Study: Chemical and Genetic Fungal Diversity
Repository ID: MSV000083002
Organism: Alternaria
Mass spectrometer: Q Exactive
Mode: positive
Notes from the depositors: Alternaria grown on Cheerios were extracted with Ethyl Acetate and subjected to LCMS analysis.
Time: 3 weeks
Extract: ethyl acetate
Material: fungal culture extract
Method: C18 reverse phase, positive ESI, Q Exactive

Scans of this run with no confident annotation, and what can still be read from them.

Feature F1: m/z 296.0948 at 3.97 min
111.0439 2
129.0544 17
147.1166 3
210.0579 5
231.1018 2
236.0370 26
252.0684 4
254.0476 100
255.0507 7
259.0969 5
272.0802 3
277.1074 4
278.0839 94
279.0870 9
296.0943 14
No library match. Tentative formulas, best first: C14H18NO4S+, score 0.87. The first would be C14H17NO4S as [M+H]+. Assuming C14H18NO4S+: assigned ions: 278.0839 C14H16NO3S+, 254.0476 C11H12NO4S+, 236.0370 C11H10NO3S+, 210.0579 C10H12NO2S+, 129.0544 C6H9O3+. Mass differences fit H2O to 278.0839, C3H6 to 254.0476.

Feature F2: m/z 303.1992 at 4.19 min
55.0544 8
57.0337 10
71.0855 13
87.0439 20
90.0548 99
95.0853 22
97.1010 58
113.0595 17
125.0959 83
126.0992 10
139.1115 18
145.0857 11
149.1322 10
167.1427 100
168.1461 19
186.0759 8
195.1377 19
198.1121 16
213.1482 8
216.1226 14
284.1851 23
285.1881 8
Best ion formula, uncertain: C15H28NO5+. What was isolated is the M+1 isotope of that ion. Estimated probability 0.66.

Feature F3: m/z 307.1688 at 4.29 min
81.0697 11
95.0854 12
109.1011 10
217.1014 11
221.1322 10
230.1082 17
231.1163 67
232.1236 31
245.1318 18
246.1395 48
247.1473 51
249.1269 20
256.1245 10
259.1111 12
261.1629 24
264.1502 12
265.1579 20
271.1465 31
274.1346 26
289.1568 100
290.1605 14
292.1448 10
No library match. Formula: undetermined. Mass differences fit C2H2O to 265.1579, CH2O2 to 261.1629, C2H4O2 to 247.1473. Small ions: 109.1011 C8H13+, 95.0854 C7H11+, 81.0697 C6H9+.

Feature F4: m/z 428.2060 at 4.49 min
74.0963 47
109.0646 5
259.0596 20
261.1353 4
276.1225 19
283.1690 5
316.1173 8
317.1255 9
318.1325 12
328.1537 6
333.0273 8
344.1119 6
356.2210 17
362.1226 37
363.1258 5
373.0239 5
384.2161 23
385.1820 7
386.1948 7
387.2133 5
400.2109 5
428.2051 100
Best ion formula, uncertain: C24H30NO6+. Estimated probability 0.60.
Peaks: 74.0963: C4H12N+ | 109.0646: C7H9O+ | 259.0596: C14H11O5+ | 276.1225: C15H18NO4+ | 283.1690: C19H23O2+ | 316.1173: C17H18NO5+ | 317.1255: C17H19NO5+• | 318.1325: C17H20NO5+ | 328.1537: C19H22NO4+ | 344.1119: C18H18NO6+ | 356.2210: C22H30NO3+ | 384.2161: C23H30NO4+ | 386.1948: C22H28NO5+ | 400.2109: C23H30NO5+ | 428.2051: C24H30NO6+ precursor

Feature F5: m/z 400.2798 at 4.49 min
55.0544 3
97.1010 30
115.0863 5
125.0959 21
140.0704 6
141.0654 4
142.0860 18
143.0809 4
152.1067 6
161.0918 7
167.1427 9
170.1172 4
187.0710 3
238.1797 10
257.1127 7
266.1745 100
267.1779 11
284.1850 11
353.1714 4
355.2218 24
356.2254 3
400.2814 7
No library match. Tentative formulas, best first: C20H38N3O5+, score 0.52. The first would be C20H37N3O5 as [M+H]+. Assuming C20H38N3O5+: assigned ions: 355.2218 C18H31N2O5+, 284.1850 C15H26NO4+, 266.1745 C15H24NO3+, 257.1127 C11H17N2O5+, 238.1797 C14H24NO2+, 170.1172 C9H16NO2+, 167.1427 C11H19O+, 161.0918 C6H13N2O3+, 152.1067 C9H14NO+, 143.0809 C6H11N2O2+, 142.0860 C7H12NO2+, 141.0654 C6H9N2O2+, 140.0704 C7H10NO2+, 125.0959 C8H13O+, 115.0863 C5H11N2O+, 97.1010 C7H13+. Mass differences fit C2H7N to 355.2218.

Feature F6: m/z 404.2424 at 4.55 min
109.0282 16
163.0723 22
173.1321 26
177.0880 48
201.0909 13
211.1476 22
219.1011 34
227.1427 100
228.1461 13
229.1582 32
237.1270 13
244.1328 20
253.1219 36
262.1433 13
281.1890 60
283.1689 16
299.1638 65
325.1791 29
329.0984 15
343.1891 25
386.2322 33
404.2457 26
Ion C23H34NO5+, likely [M+H]+ of C23H33NO5; structure open. Estimated probability 0.85.
Peaks: 109.0282: C6H5O2+ | 173.1321: C13H17+ | 201.0909: C13H13O2+ | 211.1476: C16H19+ | 219.1011: C13H15O3+ | 227.1427: C16H19O+ | 229.1582: C16H21O+ | 244.1328: C15H18NO2+ | 262.1433: C15H20NO3+ | 281.1890: C20H25O+ | 283.1689: C19H23O2+ | 299.1638: C19H23O3+ | 325.1791: C21H25O3+ | 343.1891: C21H27O4+ | 386.2322: C23H32NO4+ | 404.2457: C23H34NO5+ precursor

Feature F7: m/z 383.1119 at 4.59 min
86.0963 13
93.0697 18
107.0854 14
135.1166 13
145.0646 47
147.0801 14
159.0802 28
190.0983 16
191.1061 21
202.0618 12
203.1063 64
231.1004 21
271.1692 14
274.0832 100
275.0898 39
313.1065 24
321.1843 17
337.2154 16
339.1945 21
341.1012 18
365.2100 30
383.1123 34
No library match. Formula: undetermined. Mass differences fit C2H2O to 341.1012. Small ions: 135.1166 C10H15+, 107.0854 C8H11+, 93.0697 C7H9+, 86.0963 C5H12N+.

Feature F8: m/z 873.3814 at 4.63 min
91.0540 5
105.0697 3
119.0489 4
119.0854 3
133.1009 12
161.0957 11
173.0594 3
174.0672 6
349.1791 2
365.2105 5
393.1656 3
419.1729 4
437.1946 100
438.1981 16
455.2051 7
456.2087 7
The ion at 437.1946 would be the monomer if this is a proton-bound dimer. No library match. Formula: undetermined. Small ions: 133.1009 C10H13+, 91.0540 C7H7+.

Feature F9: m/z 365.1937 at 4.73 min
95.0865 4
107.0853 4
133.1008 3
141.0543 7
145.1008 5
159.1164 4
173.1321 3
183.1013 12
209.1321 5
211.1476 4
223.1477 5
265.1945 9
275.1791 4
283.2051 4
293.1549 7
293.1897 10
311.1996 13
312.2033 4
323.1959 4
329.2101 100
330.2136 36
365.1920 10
Best ion formula, uncertain: C20H29O6+. This scan alone may not settle the call. Much of the strong signal is not assigned to this ion.

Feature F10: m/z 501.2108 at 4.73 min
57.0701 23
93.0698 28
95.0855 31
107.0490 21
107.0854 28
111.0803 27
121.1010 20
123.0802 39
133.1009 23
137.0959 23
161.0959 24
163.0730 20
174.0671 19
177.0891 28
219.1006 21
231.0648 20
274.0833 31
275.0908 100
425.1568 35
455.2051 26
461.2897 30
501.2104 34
Best ion formula, uncertain: C27H33O9+. Estimated probability 0.88.
Peaks: 57.0701: C4H9+ | 93.0698: C7H9+ | 95.0855: C7H11+ | 107.0490: C7H7O+ | 107.0854: C8H11+ | 111.0803: C7H11O+ | 121.1010: C9H13+ | 123.0802: C8H11O+ | 133.1009: C10H13+ | 137.0959: C9H13O+ | 161.0959: C11H13O+ | 174.0671: C11H10O2+• | 219.1006: C13H15O3+ | 231.0648: C13H11O4+ | 274.0833: C15H14O5+• | 275.0908: C15H15O5+ | 455.2051: C26H31O7+ | 501.2104: C27H33O9+ precursor

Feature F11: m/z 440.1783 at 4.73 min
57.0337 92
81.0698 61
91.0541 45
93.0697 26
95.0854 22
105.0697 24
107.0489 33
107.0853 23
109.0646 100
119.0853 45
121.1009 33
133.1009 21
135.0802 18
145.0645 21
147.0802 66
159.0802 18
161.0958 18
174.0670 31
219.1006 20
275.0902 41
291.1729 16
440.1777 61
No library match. Tentative formulas, best first: C21H27N3NaO6+, score 0.14. Small ions: 135.0802 C9H11O+, 133.1009 C10H13+, 121.1009 C9H13+, 119.0853 C9H11+, 109.0646 C7H9O+, 107.0853 C8H11+, 107.0489 C7H7O+, 105.0697 C8H9+, 95.0854 C7H11+, 93.0697 C7H9+, 91.0541 C7H7+, 81.0698 C6H9+, 57.0337 C3H5O+. Possible markers: 91.0541 (benzyl or tropylium).

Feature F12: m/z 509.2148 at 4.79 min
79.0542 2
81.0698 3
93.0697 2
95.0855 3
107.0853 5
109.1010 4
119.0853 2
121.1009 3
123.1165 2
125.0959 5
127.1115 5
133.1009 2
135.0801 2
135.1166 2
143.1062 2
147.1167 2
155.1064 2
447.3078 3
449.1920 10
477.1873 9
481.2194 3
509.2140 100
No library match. Tentative formulas, best first: C27H34NaO8+, score 0.08. Mass differences fit CO to 481.2194. Small ions: 155.1064 C9H15O2+, 147.1167 C11H15+, 143.1062 C8H15O2+, 135.1166 C10H15+, 135.0801 C9H11O+, 133.1009 C10H13+, 127.1115 C8H15O+, 125.0959 C8H13O+, 123.1165 C9H15+, 121.1009 C9H13+, 119.0853 C9H11+, 109.1010 C8H13+, 107.0853 C8H11+, 95.0855 C7H11+, 93.0697 C7H9+, 81.0698 C6H9+, 79.0542 C6H7+.

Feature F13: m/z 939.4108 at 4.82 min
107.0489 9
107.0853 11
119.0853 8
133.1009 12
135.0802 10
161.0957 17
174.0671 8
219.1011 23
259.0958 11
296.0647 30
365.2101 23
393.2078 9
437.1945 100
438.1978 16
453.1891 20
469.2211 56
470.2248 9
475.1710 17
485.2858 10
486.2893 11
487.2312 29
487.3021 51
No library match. Formula: undetermined. Small ions: 135.0802 C9H11O+, 133.1009 C10H13+, 119.0853 C9H11+, 107.0853 C8H11+, 107.0489 C7H7O+.

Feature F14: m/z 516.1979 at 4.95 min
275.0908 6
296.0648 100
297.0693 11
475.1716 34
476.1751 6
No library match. Tentative formulas, best first: C23H35NO10P+, score 0.31.

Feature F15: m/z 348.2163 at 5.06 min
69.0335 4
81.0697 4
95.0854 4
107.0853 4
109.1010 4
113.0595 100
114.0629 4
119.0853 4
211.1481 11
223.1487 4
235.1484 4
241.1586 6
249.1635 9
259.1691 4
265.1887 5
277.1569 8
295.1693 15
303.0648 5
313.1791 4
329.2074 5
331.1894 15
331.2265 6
Ion C20H30NO4+, likely [M+NH4]+ of C20H26O4; structure open. Estimated probability 0.87.
Peaks: 95.0854: C7H11+ | 107.0853: C8H11+ | 109.1010: C8H13+ | 113.0595: C6H9O2+ | 211.1481: C16H19+ | 223.1487: C17H19+ | 241.1586: C17H21O+ | 249.1635: C19H21+ | 259.1691: C17H23O2+ | 295.1693: C20H23O2+ | 313.1791: C20H25O3+ | 331.1894: C20H27O4+

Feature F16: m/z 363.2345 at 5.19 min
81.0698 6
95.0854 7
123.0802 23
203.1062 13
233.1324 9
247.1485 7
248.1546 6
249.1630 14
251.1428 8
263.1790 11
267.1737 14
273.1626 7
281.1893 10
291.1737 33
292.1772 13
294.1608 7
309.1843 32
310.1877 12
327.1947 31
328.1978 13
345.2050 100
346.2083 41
Ion C21H32NO4+, likely [M+NH4]+ of C21H28O4; structure open. What was isolated is the M+1 isotope of that ion. Estimated probability 0.80.

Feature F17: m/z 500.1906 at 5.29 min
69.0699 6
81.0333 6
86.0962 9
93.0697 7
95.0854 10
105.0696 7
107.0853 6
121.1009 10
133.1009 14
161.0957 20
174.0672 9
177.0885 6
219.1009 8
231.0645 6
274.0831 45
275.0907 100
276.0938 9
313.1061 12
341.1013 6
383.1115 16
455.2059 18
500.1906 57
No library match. Tentative formulas, best first: C26H30NO9+, score 0.80. Assuming C26H30NO9+: main product ions: 383.1115 C21H19O7+, 341.1013 C19H17O6+, 313.1061 C18H17O5+, 275.0907 C15H15O5+, 231.0645 C13H11O4+, 219.1009 C13H15O3+, 161.0957 C11H13O+, 133.1009 C10H13+, 121.1009 C9H13+, 107.0853 C8H11+, 105.0696 C8H9+, 95.0854 C7H11+, 93.0697 C7H9+, 86.0962 C5H12N+, 81.0333 C5H5O+, 69.0699 C5H9+.

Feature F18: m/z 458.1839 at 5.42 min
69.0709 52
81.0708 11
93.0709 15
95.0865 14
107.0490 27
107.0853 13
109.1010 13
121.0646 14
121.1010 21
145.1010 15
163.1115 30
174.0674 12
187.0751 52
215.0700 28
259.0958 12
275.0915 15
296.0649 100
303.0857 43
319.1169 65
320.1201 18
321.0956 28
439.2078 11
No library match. Formula: undetermined. Small ions: 163.1115 C11H15O+, 145.1010 C11H13+, 121.1010 C9H13+, 121.0646 C8H9O+, 109.1010 C8H13+, 107.0853 C8H11+, 107.0490 C7H7O+.

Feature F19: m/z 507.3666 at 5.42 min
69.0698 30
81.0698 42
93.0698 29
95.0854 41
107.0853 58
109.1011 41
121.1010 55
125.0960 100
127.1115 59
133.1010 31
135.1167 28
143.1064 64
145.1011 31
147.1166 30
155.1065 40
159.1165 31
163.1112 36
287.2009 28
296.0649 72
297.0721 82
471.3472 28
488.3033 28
Ion C30H51O6+, likely [M+H]+ of C30H50O6; structure open. Estimated probability 0.74.
Peaks: 69.0698: C5H9+ | 81.0698: C6H9+ | 93.0698: C7H9+ | 95.0854: C7H11+ | 107.0853: C8H11+ | 109.1011: C8H13+ | 121.1010: C9H13+ | 125.0960: C8H13O+ | 127.1115: C8H15O+ | 133.1010: C10H13+ | 135.1167: C10H15+ | 143.1064: C8H15O2+ | 145.1011: C11H13+ | 147.1166: C11H15+ | 155.1065: C9H15O2+ | 159.1165: C12H15+ | 163.1112: C11H15O+ | 287.2009: C19H27O2+ | 471.3472: C30H47O4+

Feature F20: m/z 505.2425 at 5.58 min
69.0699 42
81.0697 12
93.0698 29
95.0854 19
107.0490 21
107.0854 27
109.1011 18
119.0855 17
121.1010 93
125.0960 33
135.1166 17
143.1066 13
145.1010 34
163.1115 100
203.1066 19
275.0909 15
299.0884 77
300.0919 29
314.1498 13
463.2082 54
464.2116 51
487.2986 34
Best ion formula, uncertain: C27H37O9+. Another ion of the same compound would help confirm this. Estimated probability 0.61.
Peaks: 69.0699: C5H9+ | 81.0697: C6H9+ | 93.0698: C7H9+ | 95.0854: C7H11+ | 107.0490: C7H7O+ | 107.0854: C8H11+ | 109.1011: C8H13+ | 119.0855: C9H11+ | 121.1010: C9H13+ | 125.0960: C8H13O+ | 135.1166: C10H15+ | 143.1066: C8H15O2+ | 145.1010: C11H13+ | 163.1115: C11H15O+ | 203.1066: C13H15O2+ | 275.0909: C15H15O5+ | 314.1498: C19H22O4+•

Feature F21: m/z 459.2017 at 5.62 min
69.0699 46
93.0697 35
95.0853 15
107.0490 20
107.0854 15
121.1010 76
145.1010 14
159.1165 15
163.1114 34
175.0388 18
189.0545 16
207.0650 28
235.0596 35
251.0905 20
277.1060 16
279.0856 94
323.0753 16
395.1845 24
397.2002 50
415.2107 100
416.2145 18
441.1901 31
Ion C25H31O8+, likely [M+H]+ of C25H30O8; structure open. Estimated probability 0.77.
Peaks: 69.0699: C5H9+ | 93.0697: C7H9+ | 95.0853: C7H11+ | 107.0490: C7H7O+ | 107.0854: C8H11+ | 121.1010: C9H13+ | 145.1010: C11H13+ | 159.1165: C12H15+ | 163.1114: C11H15O+ | 175.0388: C10H7O3+ | 189.0545: C11H9O3+ | 207.0650: C11H11O4+ | 235.0596: C12H11O5+ | 251.0905: C13H15O5+ | 277.1060: C15H17O5+ | 279.0856: C14H15O6+ | 323.0753: C15H15O8+ | 395.1845: C24H27O5+ | 397.2002: C24H29O5+ | 415.2107: C24H31O6+ | 441.1901: C25H29O7+

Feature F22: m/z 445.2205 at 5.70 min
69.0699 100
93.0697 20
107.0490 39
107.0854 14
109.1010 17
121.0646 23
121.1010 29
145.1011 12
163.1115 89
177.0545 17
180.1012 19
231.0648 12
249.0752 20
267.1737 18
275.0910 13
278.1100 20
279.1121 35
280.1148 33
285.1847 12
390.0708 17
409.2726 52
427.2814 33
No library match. Formula: undetermined. Small ions: 163.1115 C11H15O+, 145.1011 C11H13+, 121.1010 C9H13+, 121.0646 C8H9O+, 109.1010 C8H13+, 107.0854 C8H11+, 107.0490 C7H7O+, 93.0697 C7H9+, 69.0699 C5H9+.
